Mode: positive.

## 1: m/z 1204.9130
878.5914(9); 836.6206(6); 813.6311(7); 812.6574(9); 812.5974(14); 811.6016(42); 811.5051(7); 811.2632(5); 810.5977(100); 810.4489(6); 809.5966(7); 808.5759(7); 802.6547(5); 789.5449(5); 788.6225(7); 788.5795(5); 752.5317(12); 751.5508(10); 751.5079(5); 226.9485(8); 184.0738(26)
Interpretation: Likely the lipid LPC 23:0 (C31H64NO7P, [2M+NH4]+). This ion alone may not settle the call. RT = 7.9 min.
Assigned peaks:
811.5051: C37H81O14P2+

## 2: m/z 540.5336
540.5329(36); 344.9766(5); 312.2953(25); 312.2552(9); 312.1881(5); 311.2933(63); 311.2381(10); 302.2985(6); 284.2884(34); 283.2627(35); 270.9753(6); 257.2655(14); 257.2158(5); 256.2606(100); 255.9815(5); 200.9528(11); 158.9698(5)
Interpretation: Tentative composition C34H70NO3+. A better scan would help confirm this. RT = 8.0 min.
Assigned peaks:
256.2606: C16H34NO+
283.2627: C18H35O2+
311.2933: C20H39O2+
540.5329: C34H70NO3+ (precursor)

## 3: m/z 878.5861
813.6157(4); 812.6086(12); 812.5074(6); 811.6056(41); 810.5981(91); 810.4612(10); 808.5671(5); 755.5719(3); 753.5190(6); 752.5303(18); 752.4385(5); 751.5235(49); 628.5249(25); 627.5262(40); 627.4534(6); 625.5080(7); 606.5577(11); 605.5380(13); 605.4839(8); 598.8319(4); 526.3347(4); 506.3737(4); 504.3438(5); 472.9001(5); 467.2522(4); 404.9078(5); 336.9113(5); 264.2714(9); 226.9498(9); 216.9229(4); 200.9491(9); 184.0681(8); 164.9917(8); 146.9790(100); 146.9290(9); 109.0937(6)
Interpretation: Tentative composition C47H86NNaO10P+. This ion alone may not settle the call. RT = 8.2 min.
Assigned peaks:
164.9917: C2H7NaO5P+

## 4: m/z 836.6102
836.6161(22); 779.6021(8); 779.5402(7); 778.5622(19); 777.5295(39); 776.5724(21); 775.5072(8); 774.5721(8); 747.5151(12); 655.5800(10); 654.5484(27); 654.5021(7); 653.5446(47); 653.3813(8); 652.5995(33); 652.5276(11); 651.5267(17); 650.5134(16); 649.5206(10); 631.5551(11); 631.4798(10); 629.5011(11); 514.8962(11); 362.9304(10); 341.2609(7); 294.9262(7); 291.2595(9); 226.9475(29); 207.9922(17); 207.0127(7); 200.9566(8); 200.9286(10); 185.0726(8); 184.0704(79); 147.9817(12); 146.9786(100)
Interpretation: Tentative composition C48H87NO8P+. RT = 8.4 min

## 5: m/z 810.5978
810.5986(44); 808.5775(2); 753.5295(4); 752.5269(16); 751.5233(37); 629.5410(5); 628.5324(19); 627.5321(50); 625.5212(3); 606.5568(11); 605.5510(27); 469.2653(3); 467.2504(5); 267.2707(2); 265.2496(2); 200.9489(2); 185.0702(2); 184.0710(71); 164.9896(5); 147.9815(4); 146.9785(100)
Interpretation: The ion is C46H85NO8P+. Likely class: Glycerophospholipids. A better scan would help confirm this. RT = 8.5 min.
Assigned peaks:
605.5510: C39H73O4+
627.5321: C41H71O4+ (loss of C5H14NO4P)
628.5324: C40H70NO4+ (loss of C6H15O4P)
751.5233: C43H76O8P+ (loss of C3H9N)
810.5986: C46H85NO8P+ (precursor)

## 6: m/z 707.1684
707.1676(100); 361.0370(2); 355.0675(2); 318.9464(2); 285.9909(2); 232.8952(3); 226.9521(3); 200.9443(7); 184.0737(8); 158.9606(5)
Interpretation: Likely siloxane background ion. A better scan would help confirm this. RT = 8.6 min

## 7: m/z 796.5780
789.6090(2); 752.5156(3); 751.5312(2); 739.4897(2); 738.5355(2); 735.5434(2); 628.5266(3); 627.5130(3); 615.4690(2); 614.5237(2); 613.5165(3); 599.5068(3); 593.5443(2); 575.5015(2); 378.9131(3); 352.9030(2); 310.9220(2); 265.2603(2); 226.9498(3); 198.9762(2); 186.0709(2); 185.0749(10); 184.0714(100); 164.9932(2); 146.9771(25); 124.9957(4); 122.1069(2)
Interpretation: Likely formula C45H82NO8P ([M+H]+, ion C45H83NO8P+). Likely class: Glycerophospholipids. RT = 8.7 min.
Assigned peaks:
184.0714: C5H15NO4P+

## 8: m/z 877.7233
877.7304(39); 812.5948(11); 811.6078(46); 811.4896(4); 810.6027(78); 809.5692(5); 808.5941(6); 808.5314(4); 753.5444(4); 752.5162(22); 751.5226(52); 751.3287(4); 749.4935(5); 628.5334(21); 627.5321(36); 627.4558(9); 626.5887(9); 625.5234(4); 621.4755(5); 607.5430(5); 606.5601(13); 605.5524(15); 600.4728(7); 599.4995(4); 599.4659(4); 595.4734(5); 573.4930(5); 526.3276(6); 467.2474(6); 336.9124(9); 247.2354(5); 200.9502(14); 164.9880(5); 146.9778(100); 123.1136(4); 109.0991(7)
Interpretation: Tentative composition C55H98NaO6+. This spectrum alone may not be enough to confirm it. Some main peaks are unassigned, so the spectrum may be mixed. RT = 8.7 min

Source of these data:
Source given for the study: animalia
Acquired on: maXis
Preparation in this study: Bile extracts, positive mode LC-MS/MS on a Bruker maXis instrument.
Method: positive mode LC-MS/MS, maXis
Material: bile
Data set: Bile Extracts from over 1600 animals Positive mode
